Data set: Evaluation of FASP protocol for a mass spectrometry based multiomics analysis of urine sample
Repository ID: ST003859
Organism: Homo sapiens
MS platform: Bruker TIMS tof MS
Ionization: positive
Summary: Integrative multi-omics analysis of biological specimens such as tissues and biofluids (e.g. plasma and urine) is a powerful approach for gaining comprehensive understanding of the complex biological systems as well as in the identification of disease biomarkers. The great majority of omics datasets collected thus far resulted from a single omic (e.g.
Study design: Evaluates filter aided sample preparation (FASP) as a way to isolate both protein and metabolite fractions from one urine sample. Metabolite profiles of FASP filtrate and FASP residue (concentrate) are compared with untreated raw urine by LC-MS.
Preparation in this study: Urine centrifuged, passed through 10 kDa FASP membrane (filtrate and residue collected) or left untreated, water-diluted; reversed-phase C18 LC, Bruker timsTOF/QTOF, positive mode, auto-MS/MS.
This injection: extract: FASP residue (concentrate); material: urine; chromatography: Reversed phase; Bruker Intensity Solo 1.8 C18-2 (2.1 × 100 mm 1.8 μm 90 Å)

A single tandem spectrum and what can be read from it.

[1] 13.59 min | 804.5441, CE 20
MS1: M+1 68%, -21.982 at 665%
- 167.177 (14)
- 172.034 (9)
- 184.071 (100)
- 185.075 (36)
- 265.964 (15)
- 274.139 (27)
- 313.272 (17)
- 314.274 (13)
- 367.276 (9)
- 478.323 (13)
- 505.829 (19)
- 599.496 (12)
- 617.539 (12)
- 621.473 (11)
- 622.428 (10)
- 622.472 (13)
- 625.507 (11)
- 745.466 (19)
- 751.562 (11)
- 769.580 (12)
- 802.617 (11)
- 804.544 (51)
Likely the lipid PC 38:7 (C46H78NO8P, [M+H]+). This scan alone may not settle the call. Confidence 0.72.
Peak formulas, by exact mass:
804.544 C46H79NO8P+ (precursor)
313.272 C19H37O3+
274.139 C9H25NO6P+
184.071 C9H12O4+•
167.177 C12H23+
